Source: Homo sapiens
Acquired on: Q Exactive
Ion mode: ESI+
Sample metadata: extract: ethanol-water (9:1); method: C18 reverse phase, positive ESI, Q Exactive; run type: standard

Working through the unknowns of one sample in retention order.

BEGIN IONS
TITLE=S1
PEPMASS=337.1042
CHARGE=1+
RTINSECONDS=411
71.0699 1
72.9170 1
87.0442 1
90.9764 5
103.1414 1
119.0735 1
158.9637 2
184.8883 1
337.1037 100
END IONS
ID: The ion is C18H18NaO5+. This ion alone may not settle the call.

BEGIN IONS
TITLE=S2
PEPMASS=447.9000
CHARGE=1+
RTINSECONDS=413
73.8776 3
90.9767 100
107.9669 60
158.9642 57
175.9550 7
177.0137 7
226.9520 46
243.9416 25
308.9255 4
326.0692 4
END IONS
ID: Reads as inorganic or metal-containing ion. (p = 0.80)

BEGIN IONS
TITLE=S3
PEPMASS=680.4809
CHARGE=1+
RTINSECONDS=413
57.0704 13 C4H9+ from *C(C)(C)C
59.0496 6 C3H7O+
327.0758 6
383.1407 31 C22H24O4P+
439.2027 51 C26H32O4P+
440.2073 15
495.2654 100 C30H40O4P+ loss of C12H27N
496.2697 34
551.3290 46 C34H48O4P+ loss of C8H19N
552.3320 15
607.3913 47 C38H56O4P+ loss of C4H11N
608.3936 15
663.4551 21 C42H64O4P+ loss of NH3
664.4565 5
END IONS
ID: [M+NH4]+ of C42H63O4P, probably Tris(2,4-di-tert-butylphenyl)phosphate, CC(C)(C)c1ccc(OP(=O)(Oc2ccc(C(C)(C)C)cc2C(C)(C)C)Oc2ccc(C(C)(C)C)cc2C(C)(C)C)c(C(C)(C)C)c1. Class: Organic phosphoric acids and derivatives. (p = 0.86).
Chance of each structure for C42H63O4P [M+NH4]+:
  Tris(2,4-di-tert-butylphenyl)phosphate, CC(C)(C)c1ccc(OP(=O)(Oc2ccc(C(C)(C)C)cc2C(C)(C)C)Oc2ccc(C(C)(C)C)cc2C(C)(C)C)c(C(C)(C)C)c1 86%
  something else 14%

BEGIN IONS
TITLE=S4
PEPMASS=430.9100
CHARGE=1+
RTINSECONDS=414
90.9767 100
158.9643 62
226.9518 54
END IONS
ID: Reads as inorganic or metal-containing ion. (p = 0.80)

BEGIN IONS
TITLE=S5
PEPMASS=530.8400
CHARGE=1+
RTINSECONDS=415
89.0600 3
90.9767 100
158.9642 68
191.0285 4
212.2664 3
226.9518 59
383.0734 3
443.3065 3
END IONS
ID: Likely salt cluster ion: C5H9O12Cl2Na7K+. (p = 0.85)

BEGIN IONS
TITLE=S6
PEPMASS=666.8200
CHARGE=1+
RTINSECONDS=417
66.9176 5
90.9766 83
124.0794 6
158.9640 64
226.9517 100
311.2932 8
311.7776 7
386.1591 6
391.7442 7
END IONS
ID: Reads as inorganic or metal-containing ion. (p = 0.80)

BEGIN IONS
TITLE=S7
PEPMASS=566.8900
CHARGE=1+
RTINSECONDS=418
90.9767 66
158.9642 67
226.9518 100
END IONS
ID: Reads as inorganic or metal-containing ion. (p = 0.80)

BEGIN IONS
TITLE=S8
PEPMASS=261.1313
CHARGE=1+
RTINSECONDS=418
73.0287 4 C3H5O2+ loss of C7H17NaO4
83.0321 3
85.0650 5 C5H9O+ loss of C5H13NaO5
87.0441 35 C4H7O2+ loss of C6H15NaO4
101.0600 13 C5H9O2+ loss of C5H13NaO4
107.9668 8
200.1283 4
202.1076 5
261.1315 100 C10H22NaO6+ (precursor)
END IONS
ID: [M+Na]+ of C10H22O6, probably pentaethylene glycol, OCCOCCOCCOCCOCCO. Class: Organooxygen compounds. This ion alone may not settle the call. (p = 0.80)
